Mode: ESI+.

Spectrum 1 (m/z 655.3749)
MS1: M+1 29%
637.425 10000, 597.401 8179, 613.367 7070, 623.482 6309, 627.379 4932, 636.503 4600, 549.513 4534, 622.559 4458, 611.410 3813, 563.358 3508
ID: Losses from the precursor: CO to 627.379, C2H2O to 613.367. No formula scored well. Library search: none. RT = 5921 s Energy setting: 35.

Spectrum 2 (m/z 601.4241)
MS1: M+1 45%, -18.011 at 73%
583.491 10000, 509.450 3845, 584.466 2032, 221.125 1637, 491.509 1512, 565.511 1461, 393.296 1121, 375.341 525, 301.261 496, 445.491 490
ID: Best ion formula, uncertain: C40H57O4+. A better scan would help confirm this. Much of the strong signal is not assigned to this ion. RT = 6057 s Energy setting: 35.

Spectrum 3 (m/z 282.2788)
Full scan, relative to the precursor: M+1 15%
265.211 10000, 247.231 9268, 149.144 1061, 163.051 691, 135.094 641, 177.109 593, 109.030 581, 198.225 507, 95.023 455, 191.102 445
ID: Best ion formula, uncertain: C18H36NO+. A better scan would help confirm this. Much of the strong signal is not assigned to this ion. RT = 6003 s Energy setting: 35.

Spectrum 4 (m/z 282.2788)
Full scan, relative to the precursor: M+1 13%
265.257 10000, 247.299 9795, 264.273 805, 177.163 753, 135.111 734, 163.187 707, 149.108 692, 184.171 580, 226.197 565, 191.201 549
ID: Best ion formula, uncertain: C18H36NO+. Much of the strong signal is not assigned to this ion. RT = 5910 s Energy setting: 35.

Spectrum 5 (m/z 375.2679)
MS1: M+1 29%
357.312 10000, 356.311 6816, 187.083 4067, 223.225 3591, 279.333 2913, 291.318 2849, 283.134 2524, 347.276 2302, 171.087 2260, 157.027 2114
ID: Fragments with one fitting formula: 171.087 C6H11N4O2+. No formula scored well. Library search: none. RT = 6083 s Energy setting: 35.

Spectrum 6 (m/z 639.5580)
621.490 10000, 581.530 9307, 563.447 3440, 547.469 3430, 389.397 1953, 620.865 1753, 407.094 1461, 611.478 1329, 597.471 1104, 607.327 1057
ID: Best ion formula, uncertain: C39H75O6+. A better scan would help confirm this. Much of the strong signal is not assigned to this ion. The spectrum may be mixed. RT = 5915 s Energy setting: 35.

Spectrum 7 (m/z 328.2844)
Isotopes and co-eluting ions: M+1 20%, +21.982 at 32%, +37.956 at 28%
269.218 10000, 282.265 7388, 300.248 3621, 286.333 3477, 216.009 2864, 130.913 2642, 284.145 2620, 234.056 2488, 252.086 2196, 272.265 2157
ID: Best ion formula, uncertain: C19H38NO3+. Much of the strong signal is not assigned to this ion. RT = 6011 s Energy setting: 35.

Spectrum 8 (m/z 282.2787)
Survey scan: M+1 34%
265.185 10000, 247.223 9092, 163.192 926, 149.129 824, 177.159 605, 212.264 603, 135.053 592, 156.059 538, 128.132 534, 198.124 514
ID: Best ion formula, uncertain: C18H36NO+. Much of the strong signal is not assigned to this ion. RT = 5967 s Energy setting: 35.

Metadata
Listed for the study as a whole: Petroselinum crispum, blank sample
Acquired on: LTQ-FT (Thermo Fisher Scientific)
Sample: treatment: cultivation shelf grown; tissue: shoot; organism: Petroselinum crispum
Dataset: LC-MS analysis of parsley
